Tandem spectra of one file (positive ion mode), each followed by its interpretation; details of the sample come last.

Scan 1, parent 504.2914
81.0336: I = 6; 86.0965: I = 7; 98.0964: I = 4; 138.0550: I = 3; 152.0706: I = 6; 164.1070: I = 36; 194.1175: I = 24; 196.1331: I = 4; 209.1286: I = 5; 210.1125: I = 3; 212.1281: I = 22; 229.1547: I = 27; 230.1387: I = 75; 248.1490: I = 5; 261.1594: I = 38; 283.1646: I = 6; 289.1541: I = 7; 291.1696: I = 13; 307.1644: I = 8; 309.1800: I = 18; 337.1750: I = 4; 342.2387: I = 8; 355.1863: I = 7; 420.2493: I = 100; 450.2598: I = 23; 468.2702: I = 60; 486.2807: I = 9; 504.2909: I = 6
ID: Best ion formula, uncertain: C23H42N3O9+. Estimated probability 0.56. RT = 138 s

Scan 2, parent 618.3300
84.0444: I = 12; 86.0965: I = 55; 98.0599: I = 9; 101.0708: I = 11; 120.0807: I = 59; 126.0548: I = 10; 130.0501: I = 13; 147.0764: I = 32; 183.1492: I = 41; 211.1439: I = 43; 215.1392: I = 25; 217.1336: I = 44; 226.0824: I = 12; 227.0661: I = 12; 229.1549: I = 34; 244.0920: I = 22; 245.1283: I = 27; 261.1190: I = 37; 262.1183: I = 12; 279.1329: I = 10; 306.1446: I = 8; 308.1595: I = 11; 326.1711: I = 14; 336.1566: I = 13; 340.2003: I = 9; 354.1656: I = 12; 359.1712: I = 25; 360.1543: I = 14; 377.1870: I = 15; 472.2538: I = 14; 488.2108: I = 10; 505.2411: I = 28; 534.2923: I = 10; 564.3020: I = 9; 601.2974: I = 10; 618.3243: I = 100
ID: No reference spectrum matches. No formula scored well. Small ions: 147.0764 C5H11N2O3+, 130.0501 C5H8NO3+, 120.0807 C8H10N+, 86.0965 C5H12N+, 84.0444 C4H6NO+. RT = 138 s

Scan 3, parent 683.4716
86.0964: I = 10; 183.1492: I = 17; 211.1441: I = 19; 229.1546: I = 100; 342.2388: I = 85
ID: Best ion formula, uncertain: C34H63N6O8+. Estimated probability 0.80. RT = 139 s

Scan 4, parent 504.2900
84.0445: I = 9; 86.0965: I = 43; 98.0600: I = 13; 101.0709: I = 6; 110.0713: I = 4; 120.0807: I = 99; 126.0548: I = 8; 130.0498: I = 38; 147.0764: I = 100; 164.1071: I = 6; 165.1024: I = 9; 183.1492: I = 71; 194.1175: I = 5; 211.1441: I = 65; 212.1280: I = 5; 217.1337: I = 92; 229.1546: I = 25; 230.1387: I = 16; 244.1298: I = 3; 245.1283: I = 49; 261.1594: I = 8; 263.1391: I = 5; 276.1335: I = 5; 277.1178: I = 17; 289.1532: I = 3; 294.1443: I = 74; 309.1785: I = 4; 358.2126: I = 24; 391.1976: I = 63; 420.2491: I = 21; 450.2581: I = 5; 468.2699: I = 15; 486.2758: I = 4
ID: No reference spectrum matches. Tentative formulas, best first: C23H42N3O9+ (score 0.22, explains 100%). Losses from the precursor: 2 H2O to 468.2699. Small ions: 147.0764 C5H11N2O3+, 130.0498 C5H8NO3+, 120.0807 C8H10N+, 86.0965 C5H12N+, 84.0445 C4H6NO+. RT = 141 s

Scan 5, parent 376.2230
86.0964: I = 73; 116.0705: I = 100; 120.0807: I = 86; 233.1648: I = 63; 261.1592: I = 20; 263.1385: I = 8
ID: [M+H]+ of C20H29N3O4; a weak lead is Leu-Phe-Pro, CC(C)CC(N)C(=O)NC(Cc1ccccc1)C(=O)N1CCCC1C(=O)O or something close to it. Class: Carboxylic acids and derivatives. Estimated probability 0.52. RT = 141 s.
Candidates for C20H29N3O4 [M+H]+, with the chance of each: Leu-Phe-Pro, CC(C)CC(N)C(=O)NC(Cc1ccccc1)C(=O)N1CCCC1C(=O)O, p=0.25; Ile-Phe-Pro, CCC(C)C(N)C(=O)NC(Cc1ccccc1)C(=O)N1CCCC1C(=O)O, p=0.09; Phe-Leu-Pro, CC(C)CC(NC(=O)C(N)Cc1ccccc1)C(=O)N1CCCC1C(=O)O, p=0.04; Phe-Ile-Pro, CCC(C)C(NC(=O)C(N)Cc1ccccc1)C(=O)N1CCCC1C(=O)O, p=0.04; not listed, p=0.58

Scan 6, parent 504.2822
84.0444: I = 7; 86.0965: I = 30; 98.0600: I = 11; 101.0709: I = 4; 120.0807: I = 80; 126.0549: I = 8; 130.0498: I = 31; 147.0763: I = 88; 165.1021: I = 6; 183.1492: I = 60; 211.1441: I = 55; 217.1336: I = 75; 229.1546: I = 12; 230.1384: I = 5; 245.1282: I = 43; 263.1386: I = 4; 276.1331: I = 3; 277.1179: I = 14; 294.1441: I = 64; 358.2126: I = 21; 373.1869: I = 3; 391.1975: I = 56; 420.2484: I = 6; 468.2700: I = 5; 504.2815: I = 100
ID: Ion C25H38N5O6+, likely [M+H]+ of C25H37N5O6; structure open. This scan alone may not settle the call. Estimated probability 0.86. RT = 142 s

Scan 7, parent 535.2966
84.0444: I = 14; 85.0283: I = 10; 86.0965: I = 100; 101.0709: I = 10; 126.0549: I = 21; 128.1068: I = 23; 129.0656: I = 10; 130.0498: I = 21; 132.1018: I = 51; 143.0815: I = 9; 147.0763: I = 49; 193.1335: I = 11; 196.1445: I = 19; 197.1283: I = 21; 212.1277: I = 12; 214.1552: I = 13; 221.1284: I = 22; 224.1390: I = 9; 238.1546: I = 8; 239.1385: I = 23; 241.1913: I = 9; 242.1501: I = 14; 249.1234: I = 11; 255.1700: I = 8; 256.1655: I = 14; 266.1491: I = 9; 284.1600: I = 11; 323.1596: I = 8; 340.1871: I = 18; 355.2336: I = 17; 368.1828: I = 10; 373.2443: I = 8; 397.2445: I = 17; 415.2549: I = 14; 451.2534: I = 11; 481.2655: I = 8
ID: Best ion formula, uncertain: C23H43N4O10+. Estimated probability 0.58. RT = 142 s

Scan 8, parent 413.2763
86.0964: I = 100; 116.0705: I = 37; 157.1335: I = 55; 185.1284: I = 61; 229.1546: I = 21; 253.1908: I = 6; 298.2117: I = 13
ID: [M+H]+ of C20H36N4O5; a weak lead is CCC(C)C(N)C(=O)NC(CC(C)C)C(=O)NC(C)C(=O)N1CCCC1C(=O)O or something close to it. Class: Polypeptides. Estimated probability 0.52. RT = 142 s

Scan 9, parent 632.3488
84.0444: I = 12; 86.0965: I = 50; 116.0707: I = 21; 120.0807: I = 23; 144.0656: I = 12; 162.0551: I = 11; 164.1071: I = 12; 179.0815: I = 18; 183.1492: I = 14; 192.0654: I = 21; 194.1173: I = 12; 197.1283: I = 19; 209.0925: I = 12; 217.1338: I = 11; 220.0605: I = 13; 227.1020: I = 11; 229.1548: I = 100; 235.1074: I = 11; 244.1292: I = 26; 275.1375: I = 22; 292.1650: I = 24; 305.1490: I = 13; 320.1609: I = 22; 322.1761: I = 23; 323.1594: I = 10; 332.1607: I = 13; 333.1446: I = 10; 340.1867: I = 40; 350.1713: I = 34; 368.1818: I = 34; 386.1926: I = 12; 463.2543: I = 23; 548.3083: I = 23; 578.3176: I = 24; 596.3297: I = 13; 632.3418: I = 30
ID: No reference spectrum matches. No formula scored well. Losses from the precursor: 2 H2O to 596.3297, 3 H2O to 578.3176. Small ions: 144.0656 C6H10NO3+, 120.0807 C8H10N+, 116.0707 C5H10NO2+, 86.0965 C5H12N+, 84.0444 C4H6NO+. RT = 144 s

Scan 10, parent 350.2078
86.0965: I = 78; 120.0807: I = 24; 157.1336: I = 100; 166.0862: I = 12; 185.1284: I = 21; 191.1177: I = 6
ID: Likely Ile-Ala-Phe, CCC(C)C(N)C(=O)NC(C)C(=O)NC(Cc1ccccc1)C(=O)O or a close isomer (C18H27N3O4, [M+H]+). Estimated probability 0.72. RT = 146 s.
Candidates for C18H27N3O4 [M+H]+, with the chance of each: Ile-Ala-Phe, CCC(C)C(N)C(=O)NC(C)C(=O)NC(Cc1ccccc1)C(=O)O, p=0.72; Leu-Ala-Phe, CC(C)CC(N)C(=O)NC(C)C(=O)NC(Cc1ccccc1)C(=O)O, p=0.06; not listed, p=0.22

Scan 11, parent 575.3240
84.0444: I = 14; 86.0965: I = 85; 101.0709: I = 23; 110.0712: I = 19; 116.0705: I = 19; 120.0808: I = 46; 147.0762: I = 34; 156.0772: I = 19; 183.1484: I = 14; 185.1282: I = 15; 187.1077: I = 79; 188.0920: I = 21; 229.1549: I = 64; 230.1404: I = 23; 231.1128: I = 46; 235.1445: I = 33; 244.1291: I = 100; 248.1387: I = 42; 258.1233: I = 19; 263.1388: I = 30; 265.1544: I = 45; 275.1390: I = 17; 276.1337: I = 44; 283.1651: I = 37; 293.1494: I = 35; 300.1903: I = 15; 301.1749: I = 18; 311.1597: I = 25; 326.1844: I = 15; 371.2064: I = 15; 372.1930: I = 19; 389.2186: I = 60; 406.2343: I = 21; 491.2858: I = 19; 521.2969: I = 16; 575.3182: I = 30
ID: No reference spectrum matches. No formula scored well. Small ions: 147.0762 C5H11N2O3+, 120.0808 C8H10N+, 116.0705 C5H10NO2+, 101.0709 C4H9N2O+, 86.0965 C5H12N+. RT = 146 s

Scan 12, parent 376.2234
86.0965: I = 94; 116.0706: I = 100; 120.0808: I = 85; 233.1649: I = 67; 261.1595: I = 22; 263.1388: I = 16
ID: [M+H]+ of C20H29N3O4; a weak lead is Leu-Phe-Pro, CC(C)CC(N)C(=O)NC(Cc1ccccc1)C(=O)N1CCCC1C(=O)O or something close to it. Class: Carboxylic acids and derivatives. Estimated probability 0.52. RT = 147 s.
Candidates for C20H29N3O4 [M+H]+, with the chance of each: Leu-Phe-Pro, CC(C)CC(N)C(=O)NC(Cc1ccccc1)C(=O)N1CCCC1C(=O)O, p=0.25; Ile-Phe-Pro, CCC(C)C(N)C(=O)NC(Cc1ccccc1)C(=O)N1CCCC1C(=O)O, p=0.09; Phe-Leu-Pro, CC(C)CC(NC(=O)C(N)Cc1ccccc1)C(=O)N1CCCC1C(=O)O, p=0.04; Phe-Ile-Pro, CCC(C)C(NC(=O)C(N)Cc1ccccc1)C(=O)N1CCCC1C(=O)O, p=0.04; not listed, p=0.58

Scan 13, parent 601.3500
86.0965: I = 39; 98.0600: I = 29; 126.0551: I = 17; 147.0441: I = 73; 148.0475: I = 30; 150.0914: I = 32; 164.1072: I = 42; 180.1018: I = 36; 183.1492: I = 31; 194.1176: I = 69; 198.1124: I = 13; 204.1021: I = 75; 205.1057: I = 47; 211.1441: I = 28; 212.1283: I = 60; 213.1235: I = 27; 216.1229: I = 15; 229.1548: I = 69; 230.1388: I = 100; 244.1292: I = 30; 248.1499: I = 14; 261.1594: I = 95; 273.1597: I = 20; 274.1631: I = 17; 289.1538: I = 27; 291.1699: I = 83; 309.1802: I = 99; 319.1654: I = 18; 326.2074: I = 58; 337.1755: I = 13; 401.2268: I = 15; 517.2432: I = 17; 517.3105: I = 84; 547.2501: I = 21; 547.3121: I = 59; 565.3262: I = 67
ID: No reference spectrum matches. No formula scored well. Small ions: 86.0965 C5H12N+. RT = 148 s

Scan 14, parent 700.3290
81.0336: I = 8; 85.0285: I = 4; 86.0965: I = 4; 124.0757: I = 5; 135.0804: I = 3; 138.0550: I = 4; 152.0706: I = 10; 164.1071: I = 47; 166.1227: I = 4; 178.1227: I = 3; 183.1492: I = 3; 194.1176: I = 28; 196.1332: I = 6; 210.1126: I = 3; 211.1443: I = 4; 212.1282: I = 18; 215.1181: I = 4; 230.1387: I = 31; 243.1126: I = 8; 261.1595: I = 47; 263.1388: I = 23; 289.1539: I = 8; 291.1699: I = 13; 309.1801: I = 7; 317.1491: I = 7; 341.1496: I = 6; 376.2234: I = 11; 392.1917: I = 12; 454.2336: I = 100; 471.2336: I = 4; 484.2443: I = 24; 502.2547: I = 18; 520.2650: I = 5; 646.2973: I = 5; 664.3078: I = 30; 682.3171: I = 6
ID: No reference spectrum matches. No formula scored well. Losses from the precursor: 2 H2O to 664.3078, C12H20O10 to 376.2234. RT = 148 s

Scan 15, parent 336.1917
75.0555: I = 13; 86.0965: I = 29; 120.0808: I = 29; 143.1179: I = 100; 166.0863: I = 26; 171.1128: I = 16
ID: [M+H]+ of C17H25N3O4; a weak lead is Gly-Leu-Phe, CC(C)CC(NC(=O)CN)C(=O)NC(Cc1ccccc1)C(=O)O or something close to it. Estimated probability 0.52. RT = 148 s.
Candidates for C17H25N3O4 [M+H]+, with the chance of each: Gly-Ile-Phe, CCC(C)C(NC(=O)CN)C(=O)NC(Cc1ccccc1)C(=O)O, p=0.22; Gly-Leu-Phe, CC(C)CC(NC(=O)CN)C(=O)NC(Cc1ccccc1)C(=O)O, p=0.19; not listed, p=0.59

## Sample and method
Organism or sample type: Zea mays, Bacillus subtilis
Mass spectrometer: Q-Exactive
Preparation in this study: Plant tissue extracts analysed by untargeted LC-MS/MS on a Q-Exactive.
Run details: time: time point T2; material: seed
Data set: Corn Time Laps II
